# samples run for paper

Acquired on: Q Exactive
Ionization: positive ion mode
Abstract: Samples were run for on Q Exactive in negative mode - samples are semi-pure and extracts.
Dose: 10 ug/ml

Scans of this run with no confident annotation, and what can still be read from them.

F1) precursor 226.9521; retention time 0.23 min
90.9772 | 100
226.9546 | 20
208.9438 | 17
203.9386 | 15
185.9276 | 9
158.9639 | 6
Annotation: Reads as inorganic or metal-containing ion.

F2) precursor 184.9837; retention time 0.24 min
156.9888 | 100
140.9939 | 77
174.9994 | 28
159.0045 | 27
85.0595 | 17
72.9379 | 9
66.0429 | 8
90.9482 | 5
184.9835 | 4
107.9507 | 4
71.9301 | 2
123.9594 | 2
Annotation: Mass differences fit CO to 156.9888, CO2 to 140.9939.

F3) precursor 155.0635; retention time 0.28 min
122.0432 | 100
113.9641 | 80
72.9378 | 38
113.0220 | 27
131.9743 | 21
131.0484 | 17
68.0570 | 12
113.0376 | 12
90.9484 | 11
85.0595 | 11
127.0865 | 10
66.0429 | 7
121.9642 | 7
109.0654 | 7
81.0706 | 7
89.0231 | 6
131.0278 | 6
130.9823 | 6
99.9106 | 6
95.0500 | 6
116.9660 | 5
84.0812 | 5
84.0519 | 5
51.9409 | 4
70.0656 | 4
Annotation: Unassigned.

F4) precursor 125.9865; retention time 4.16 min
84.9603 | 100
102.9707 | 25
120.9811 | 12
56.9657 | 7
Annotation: Reads as calcium adduct ion (CaC3H4NO2+).

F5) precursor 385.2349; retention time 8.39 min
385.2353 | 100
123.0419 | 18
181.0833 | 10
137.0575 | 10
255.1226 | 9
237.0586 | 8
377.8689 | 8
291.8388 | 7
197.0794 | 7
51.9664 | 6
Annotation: Best ion formula, uncertain: C22H34NaO4+.

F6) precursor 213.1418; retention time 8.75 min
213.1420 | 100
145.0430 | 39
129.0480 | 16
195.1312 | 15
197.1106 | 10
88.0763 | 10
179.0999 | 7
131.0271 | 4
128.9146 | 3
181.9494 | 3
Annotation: Mass differences fit H2O to 195.1312.

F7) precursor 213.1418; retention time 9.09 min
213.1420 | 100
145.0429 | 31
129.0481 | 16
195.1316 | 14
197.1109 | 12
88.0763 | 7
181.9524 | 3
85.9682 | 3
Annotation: Mass differences fit H2O to 195.1316.

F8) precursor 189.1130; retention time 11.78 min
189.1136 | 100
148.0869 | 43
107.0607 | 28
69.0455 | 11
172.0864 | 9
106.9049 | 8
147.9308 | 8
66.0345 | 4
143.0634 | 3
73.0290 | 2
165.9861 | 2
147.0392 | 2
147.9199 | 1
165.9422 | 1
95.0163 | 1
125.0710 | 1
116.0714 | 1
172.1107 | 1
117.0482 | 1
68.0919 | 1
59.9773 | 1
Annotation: Mass differences fit NH3 to 172.0864. Composition C10H13N4+; not identified further. This scan alone may not settle the call.

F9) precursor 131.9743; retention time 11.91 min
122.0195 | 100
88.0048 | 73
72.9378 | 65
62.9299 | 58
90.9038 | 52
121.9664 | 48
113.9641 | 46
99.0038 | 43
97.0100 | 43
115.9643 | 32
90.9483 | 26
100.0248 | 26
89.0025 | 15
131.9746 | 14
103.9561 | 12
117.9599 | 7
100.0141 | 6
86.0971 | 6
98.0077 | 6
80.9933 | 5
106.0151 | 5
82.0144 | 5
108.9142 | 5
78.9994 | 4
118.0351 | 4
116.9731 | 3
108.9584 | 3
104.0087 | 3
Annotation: Mass differences fit H2O to 113.9641.

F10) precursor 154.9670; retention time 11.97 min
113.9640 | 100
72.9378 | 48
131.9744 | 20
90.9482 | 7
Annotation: Reads as inorganic or metal-containing ion.

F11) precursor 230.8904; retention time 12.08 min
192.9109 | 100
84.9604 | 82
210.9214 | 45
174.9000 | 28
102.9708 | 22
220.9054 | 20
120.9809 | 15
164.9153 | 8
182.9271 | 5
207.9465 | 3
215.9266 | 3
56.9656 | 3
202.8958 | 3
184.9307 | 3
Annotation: Reads as inorganic or metal-containing ion.
